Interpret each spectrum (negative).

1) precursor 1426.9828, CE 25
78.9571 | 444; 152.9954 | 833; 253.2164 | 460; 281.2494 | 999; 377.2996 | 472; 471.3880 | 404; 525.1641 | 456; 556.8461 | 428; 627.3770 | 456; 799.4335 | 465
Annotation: Best ion formula, uncertain: C79H143O17P2-. The selected precursor is its M+1 isotope peak. Eluted at 15.8 min.

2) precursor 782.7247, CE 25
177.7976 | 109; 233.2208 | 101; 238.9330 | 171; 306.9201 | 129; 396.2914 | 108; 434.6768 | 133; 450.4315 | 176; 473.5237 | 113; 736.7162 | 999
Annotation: Composition C48H96NO6-; not identified further. Eluted at 15.5 min.

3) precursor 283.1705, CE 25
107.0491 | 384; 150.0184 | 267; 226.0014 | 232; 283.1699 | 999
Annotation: Composition C19H23O2-; not identified further. This scan alone may not settle the call. The spectrum may be mixed. Eluted at 16.5 min.

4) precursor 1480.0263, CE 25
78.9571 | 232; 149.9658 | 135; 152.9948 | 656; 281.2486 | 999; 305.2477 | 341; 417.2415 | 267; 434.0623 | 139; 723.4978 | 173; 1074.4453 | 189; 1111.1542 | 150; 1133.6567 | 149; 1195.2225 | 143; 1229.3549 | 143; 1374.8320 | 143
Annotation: Best ion formula, uncertain: C83H149O17P2-. This scan alone may not settle the call. (p = 0.70). Eluted at 15.9 min.
Fragment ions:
  152.9948 C3H6O5P-
  281.2486 C18H33O2-
  305.2477 C20H33O2-
  417.2415 C21H38O6P-

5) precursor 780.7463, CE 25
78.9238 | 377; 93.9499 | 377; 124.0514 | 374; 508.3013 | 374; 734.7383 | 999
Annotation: Best ion formula, uncertain: C49H98NO5-. Some main peaks are unassigned, so the spectrum may be mixed. Eluted at 16.1 min.

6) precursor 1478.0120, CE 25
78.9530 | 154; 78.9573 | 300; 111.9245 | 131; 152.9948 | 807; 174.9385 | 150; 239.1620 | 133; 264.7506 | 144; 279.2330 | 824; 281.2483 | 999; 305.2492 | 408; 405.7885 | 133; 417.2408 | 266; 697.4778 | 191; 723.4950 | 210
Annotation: Best ion formula, uncertain: C83H147O17P2-. This scan alone may not settle the call. (p = 0.87). Eluted at 15.7 min.
Fragment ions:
  152.9948 C3H6O5P-
  279.2330 C18H31O2-
  281.2483 C18H33O2-
  305.2492 C20H33O2-
  417.2408 C21H38O6P-

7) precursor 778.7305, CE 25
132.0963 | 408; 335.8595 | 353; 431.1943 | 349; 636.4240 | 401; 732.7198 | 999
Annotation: Composition C49H96NO5-; not identified further. This scan alone may not settle the call. Some main peaks are unassigned, so the spectrum may be mixed. Eluted at 16.0 min.

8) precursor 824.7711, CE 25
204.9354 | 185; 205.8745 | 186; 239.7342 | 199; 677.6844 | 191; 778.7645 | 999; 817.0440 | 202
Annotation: Best ion formula, uncertain: C51H102NO6-. Class: Sphingolipids. (p = 0.80). Eluted at 16.1 min.
Fragment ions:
  677.6844 C48H87N-•
  778.7645 C50H100NO4- loss of CH2O2

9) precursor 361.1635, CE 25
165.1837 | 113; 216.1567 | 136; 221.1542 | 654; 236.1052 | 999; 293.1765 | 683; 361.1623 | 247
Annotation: Ion C18H26NaO6-, likely [M-H+HCOONa]- of C17H26O4; structure open. Another ion of the same compound would help confirm this. (p = 0.87). Eluted at 16.3 min.
Fragment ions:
  221.1542 C14H21O2-
  236.1052 C13H16O4-•
  293.1765 C17H25O4- loss of CHNaO2
  361.1623 C18H26NaO6- (precursor)

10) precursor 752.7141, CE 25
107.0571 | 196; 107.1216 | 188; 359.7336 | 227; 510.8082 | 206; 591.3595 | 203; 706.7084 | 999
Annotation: Composition C47H94NO5-; not identified further. Some main peaks are unassigned, so the spectrum may be mixed. Eluted at 15.7 min.

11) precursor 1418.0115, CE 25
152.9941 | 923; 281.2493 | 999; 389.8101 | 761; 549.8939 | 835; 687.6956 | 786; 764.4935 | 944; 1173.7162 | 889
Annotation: A weak lead: CL 69:2, C78H148O17P2, [M-H]-. Some main peaks are unassigned, so the spectrum may be mixed. Eluted at 16.2 min.

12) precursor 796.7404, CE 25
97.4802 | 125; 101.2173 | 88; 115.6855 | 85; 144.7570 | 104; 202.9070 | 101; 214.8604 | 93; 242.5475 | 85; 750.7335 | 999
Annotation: Composition C49H98NO6-; not identified further. Class: Sphingolipids. (p = 0.99). Eluted at 15.7 min.
Fragment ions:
  750.7335 C48H96NO4- loss of CH2O2

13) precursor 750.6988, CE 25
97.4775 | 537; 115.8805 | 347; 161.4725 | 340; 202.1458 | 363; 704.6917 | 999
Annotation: Composition C47H92NO5-; not identified further. (p = 0.95). Eluted at 15.5 min.
Fragment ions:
  202.1458 C10H20NO3-
  704.6917 C46H90NO3- loss of CH2O2

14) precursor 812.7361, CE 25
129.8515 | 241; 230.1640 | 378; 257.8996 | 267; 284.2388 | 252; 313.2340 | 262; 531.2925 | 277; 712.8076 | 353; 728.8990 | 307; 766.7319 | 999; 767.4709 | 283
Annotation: Best ion formula, uncertain: C49H98NO7-. Some main peaks are unassigned, so the spectrum may be mixed. Eluted at 15.5 min.

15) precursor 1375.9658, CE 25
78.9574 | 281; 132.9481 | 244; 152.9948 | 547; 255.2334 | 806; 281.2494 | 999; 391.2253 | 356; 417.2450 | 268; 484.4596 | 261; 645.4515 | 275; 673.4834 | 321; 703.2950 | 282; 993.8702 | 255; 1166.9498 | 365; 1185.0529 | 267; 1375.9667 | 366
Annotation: Ion C75H141O17P2-, likely [M-H]- of C75H142O17P2; structure open. Class: Glycerophospholipids. (p = 0.71). Eluted at 15.8 min.
Fragment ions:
  152.9948 C3H6O5P-
  255.2334 C16H31O2-
  281.2494 C18H33O2-
  391.2253 C19H36O6P-
  1375.9667 C75H141O17P2- (precursor)
Possible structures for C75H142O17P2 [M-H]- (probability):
  13% CCCCCCCCC=CCCCCCCCC(=O)OC(COC(=O)CCCCCCCCCCCCCCC)COP(=O)(O)OCC(O)COP(=O)(O)OCC(COC(=O)CCCCCCCCCCCCCC)OC(=O)CCCCCCCC1CC1CCCCCC
  4% CCCCCCCCCCCCCCCC(=O)OCC(COP(=O)(O)OCC(O)COP(=O)(O)OCC(COCCCCCCCC=CCCCCCCC=O)OCCCCCCCCCC=CCCCCCCC=O)OC(=O)CCCCCCCCCCCCCCC
  83% not listed

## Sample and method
Mass spectrometer: Thermo Q Exactive Orbitrap
Run details: run type: pooled QC; method: negative ion mode; material: Renal cancer cells (RCC4); chromatography: Reversed phase; ACQUITY UPLC CSH C18 (150 x 2.1mm,1.7um); sample source: Renal cancer cells (RCC4) Factor Value[Ion
Data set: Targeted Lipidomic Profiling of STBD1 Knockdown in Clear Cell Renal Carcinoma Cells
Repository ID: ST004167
